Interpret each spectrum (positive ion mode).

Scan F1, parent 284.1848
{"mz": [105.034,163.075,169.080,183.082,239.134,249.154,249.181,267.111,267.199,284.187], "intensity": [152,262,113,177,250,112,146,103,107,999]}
Best ion formula, uncertain: C15H26NO4+. tR 30 s.

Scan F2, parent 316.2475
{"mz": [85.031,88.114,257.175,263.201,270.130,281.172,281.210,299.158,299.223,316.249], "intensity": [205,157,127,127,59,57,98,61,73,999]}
Best ion formula, uncertain: C17H34NO4+. tR 30 s.

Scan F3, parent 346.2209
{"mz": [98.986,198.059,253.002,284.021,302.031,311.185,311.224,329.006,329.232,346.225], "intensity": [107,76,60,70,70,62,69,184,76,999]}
Best ion formula, uncertain: C17H32NO6+. The call may need more than this one scan. tR 30 s.

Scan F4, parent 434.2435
{"mz": [119.086,120.089,121.093,135.082,136.085,389.188,417.218,434.244], "intensity": [310,171,45,119,94,101,999,542], "ann": ["C9H11+","","","","","C24H25N2O3+","C26H29N2O3+","precursor"]}
Best ion formula, uncertain: C26H32N3O3+. This scan alone may not settle the call. tR 31 s.

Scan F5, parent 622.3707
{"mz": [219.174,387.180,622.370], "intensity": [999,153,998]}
Best ion formula, uncertain: C30H54NO12+. tR 31 s.

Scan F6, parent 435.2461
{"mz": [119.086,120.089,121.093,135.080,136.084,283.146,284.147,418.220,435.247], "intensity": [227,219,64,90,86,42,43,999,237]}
Precursor loses NH3 to 418.220. Low-mass fragments fit 119.086 C9H11+. tR 34 s.

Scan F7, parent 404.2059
{"mz": [105.071,121.066,175.016,267.124,331.130,387.184,404.208], "intensity": [287,198,49,111,193,999,174], "ann": ["","C8H9O+","","C14H19O5+","","C22H27O6+","precursor"]}
Best ion formula, uncertain: C22H30NO6+. tR 37 s.
Candidates for C22H26O6 [M+NH4]+, with the chance of each: Cc1ccc(C2OC3COC(c4ccc(C)cc4)OC3C(C(O)CO)O2)cc1 0.46; none of these 0.54

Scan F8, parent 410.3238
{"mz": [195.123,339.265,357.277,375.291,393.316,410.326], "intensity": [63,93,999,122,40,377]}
Composition C24H44NO4+; not identified further. This scan alone may not settle the call. tR 40 s.

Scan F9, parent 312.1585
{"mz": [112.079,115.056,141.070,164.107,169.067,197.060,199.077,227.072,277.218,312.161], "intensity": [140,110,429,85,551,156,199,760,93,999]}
Composition C19H22NO3+; not identified further. This scan alone may not settle the call. tR 42 s.

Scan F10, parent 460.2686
{"mz": [107.087,119.087,135.081,281.139,415.212,443.207,460.268], "intensity": [41,775,236,143,953,101,999], "ann": ["","C9H11+","C9H11O+","C15H21O5+","C24H31O6+","","precursor"]}
Best ion formula, uncertain: C26H38NO6+. tR 43 s.

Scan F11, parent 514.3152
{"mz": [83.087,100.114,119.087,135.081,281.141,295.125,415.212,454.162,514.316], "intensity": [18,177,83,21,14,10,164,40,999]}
Low-mass fragments fit 135.081 C9H11O+, 119.087 C9H11+. tR 43 s.

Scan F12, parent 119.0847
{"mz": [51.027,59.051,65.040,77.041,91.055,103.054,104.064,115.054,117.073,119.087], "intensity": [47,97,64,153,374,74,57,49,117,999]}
Best ion formula, uncertain: C9H11+. May be an in-source fragment. tR 45 s.

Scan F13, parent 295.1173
{"mz": [97.030,105.073,109.102,121.106,133.065,151.075,179.145,277.105,277.215,295.120], "intensity": [41,195,43,49,999,45,42,67,318,614], "ann": ["","","C8H13+","","C9H9O+","C9H11O2+","C12H19O+","","","precursor"]}
Best ion formula, uncertain: C15H19O6+. This scan alone may not settle the call. tR 45 s.

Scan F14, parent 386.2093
{"mz": [83.051,175.016,257.057,313.120,369.183,386.207], "intensity": [73,47,93,978,999,175], "ann": ["","C6H8O4P+","C11H14O5P+","C15H22O5P+","C19H30O5P+","precursor"]}
Best ion formula, uncertain: C19H33NO5P+. tR 45 s.

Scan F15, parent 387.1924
{"mz": [175.016,231.078,275.069,313.118,314.124,331.130,370.189,387.193], "intensity": [401,61,109,53,197,979,293,999], "ann": ["","C12H11N2O3+","","C17H17N2O4+","","C17H19N2O5+","C21H26N2O4+•","precursor"]}
Best ion formula, uncertain: C21H27N2O5+. This scan alone may not settle the call. tR 45 s.

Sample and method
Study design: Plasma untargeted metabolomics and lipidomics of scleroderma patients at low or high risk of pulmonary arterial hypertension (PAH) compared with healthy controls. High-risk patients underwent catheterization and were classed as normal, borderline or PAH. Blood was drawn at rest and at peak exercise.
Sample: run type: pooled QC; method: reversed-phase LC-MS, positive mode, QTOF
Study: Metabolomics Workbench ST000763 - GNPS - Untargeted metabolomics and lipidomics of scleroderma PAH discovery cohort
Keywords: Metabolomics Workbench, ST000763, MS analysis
